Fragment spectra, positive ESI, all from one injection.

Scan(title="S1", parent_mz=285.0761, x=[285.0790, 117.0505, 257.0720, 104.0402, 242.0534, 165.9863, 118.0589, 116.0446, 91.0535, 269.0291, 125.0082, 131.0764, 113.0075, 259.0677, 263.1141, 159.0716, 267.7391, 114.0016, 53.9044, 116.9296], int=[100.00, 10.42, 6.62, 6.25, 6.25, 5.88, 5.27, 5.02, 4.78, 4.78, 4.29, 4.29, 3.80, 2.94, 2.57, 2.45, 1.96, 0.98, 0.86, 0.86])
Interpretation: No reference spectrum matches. No formula scored well. Eluted at 19 s.

Scan(title="S2", parent_mz=293.0966, x=[132.0639, 160.0601, 114.0545, 102.0502, 133.0644, 101.0467, 161.0597, 104.0674], int=[100.00, 44.65, 36.21, 17.02, 8.11, 7.56, 6.17, 5.25], assignment=["C5H10NO3+", "C6H10NO4+", "C5H8NO2+", "", "", "", "", ""])
Interpretation: Likely EDTA, O=C(O)CN(CCN(CC(=O)O)CC(=O)O)CC(=O)O (C10H16N2O8, [M+H]+). Likely class: Carboxylic acids and derivatives. Estimated probability 0.89. Eluted at 71 s.
Structure candidates for C10H16N2O8 [M+H]+, most likely first: EDTA, O=C(O)CN(CCN(CC(=O)O)CC(=O)O)CC(=O)O: 89%; none of these: 11%

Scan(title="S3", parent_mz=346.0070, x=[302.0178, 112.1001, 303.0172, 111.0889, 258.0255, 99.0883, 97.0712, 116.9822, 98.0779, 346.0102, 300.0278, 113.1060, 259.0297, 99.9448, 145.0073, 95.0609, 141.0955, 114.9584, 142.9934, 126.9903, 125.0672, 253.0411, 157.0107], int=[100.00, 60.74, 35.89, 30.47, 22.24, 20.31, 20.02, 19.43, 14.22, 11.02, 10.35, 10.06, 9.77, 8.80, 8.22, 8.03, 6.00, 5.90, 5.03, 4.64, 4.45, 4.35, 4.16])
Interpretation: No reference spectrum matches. No formula scored well. Neutral losses: CO2 to 302.0178. Small ions: 95.0609 C5H7N2+. Eluted at 75 s.

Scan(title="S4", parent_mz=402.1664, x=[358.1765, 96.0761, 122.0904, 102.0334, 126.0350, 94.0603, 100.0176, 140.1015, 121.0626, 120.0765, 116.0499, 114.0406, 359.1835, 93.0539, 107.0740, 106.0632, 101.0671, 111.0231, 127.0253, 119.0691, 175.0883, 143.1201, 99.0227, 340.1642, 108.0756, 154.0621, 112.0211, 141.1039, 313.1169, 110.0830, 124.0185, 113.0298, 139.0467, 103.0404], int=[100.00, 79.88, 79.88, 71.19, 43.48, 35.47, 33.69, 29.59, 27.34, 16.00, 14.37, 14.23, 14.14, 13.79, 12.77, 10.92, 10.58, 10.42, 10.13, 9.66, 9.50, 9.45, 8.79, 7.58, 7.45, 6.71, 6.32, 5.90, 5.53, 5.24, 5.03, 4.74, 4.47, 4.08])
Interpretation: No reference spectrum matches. No formula scored well. Neutral losses: CO2 to 358.1765. Small ions: 119.0691 C5H11O3+, 116.0499 C8H6N+, 93.0539 C3H9O3+. Eluted at 88 s.

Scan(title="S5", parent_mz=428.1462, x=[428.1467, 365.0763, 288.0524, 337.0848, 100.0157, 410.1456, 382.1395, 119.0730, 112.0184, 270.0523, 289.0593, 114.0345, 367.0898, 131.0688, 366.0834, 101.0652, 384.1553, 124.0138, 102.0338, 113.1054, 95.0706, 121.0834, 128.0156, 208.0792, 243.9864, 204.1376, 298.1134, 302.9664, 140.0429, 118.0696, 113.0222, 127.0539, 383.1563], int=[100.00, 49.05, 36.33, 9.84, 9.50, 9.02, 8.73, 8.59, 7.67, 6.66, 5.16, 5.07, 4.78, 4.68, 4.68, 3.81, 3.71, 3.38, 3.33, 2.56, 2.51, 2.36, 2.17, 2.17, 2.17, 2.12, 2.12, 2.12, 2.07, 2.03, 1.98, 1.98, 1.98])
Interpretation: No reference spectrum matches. No formula scored well. Neutral losses: CH2O2 to 382.1395, C3H9NO2 to 337.0848. Small ions: 113.1054 C6H13N2+, 102.0338 C7H4N+. Eluted at 98 s.

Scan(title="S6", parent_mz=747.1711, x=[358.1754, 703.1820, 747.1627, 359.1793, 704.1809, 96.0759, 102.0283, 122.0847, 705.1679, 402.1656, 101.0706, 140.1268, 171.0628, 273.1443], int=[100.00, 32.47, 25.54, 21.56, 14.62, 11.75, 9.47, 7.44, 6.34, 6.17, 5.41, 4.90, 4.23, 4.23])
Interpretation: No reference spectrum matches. No formula scored well. Neutral losses: CO2 to 703.1820. Small ions: 101.0706 C4H9N2O+. Eluted at 99 s.

Scan(title="S7", parent_mz=189.0863, x=[102.0560, 104.0526, 131.1549, 144.0143], int=[100.00, 54.54, 28.27, 5.05], assignment=["C4H8NO2+ loss of C3H5NO2", "", "", ""])
Interpretation: C7H13N2O4+; most likely C7H12N2O4 as [M+H]+. No structure assigned. Estimated probability 0.89. Eluted at 106 s.

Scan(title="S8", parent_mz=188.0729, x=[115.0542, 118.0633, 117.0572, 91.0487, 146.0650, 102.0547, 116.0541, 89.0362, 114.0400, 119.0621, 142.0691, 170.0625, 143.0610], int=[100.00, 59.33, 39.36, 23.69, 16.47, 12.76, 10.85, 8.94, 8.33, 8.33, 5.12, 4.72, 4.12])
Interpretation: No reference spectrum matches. No formula scored well. Small ions: 102.0547 C4H8NO2+. Eluted at 122 s.

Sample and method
Sample origin: Homo sapiens
Instrument: micrOTOF-Q II
Preparation in this study: Venous blood extracted with acetonitrile-methanol (1:1); reverse phase C18 LC, electrospray positive mode on a micrOTOF-Q II.
Method: reverse phase C18, ESI positive, micrOTOF-Q II
Material: blood
Extract: acetonitrile-methanol (1:1)
Clinical group: COVID-19 (SARS-CoV-2), hospitalized
Dataset: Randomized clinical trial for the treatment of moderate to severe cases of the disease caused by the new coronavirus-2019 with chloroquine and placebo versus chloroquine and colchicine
